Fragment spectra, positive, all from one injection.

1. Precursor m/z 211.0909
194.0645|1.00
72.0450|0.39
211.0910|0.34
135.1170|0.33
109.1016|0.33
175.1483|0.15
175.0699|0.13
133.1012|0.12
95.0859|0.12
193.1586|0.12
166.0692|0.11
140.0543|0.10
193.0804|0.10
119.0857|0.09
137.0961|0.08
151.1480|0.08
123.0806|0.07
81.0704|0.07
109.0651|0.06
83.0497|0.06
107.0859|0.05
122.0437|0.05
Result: Losses from the precursor: NH3 to 194.0645, 2 H2O to 175.0699, CH3NO to 166.0692. Small ions: 135.1170 C10H15+, 133.1012 C10H13+, 123.0806 C8H11O+, 119.0857 C9H11+, 109.1016 C8H13+, 109.0651 C7H9O+, 107.0859 C8H11+, 95.0859 C7H11+, 83.0497 C5H7O+, 81.0704 C6H9+, 72.0450 C3H6NO+. Observed at 747 s.

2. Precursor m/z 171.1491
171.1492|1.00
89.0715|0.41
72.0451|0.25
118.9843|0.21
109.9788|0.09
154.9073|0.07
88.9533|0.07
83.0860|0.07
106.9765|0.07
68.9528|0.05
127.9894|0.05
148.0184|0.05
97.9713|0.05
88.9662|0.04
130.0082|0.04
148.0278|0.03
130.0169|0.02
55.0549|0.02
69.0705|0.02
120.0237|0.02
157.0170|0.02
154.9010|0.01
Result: [M+H]+ of C9H18N2O, probably 3-Cyclohexyl-1,1-dimethylurea, CN(C)C(=O)NC1CCCCC1. Observed at 745 s.

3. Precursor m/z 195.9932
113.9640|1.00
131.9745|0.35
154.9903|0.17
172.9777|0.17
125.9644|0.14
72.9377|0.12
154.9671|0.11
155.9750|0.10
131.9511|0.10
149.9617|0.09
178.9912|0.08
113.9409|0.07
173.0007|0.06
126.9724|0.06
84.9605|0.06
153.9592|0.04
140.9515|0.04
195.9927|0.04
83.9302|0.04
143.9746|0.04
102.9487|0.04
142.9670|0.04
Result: Reads as inorganic or metal-containing ion. Observed at 746 s.

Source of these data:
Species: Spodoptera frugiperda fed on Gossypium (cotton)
MS platform: Q Exactive
Preparation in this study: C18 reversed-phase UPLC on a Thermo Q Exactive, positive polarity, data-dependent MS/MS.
Material: larval faeces
Method: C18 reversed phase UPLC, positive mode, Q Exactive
Study: Massive Cotton pos gutcontent faeces
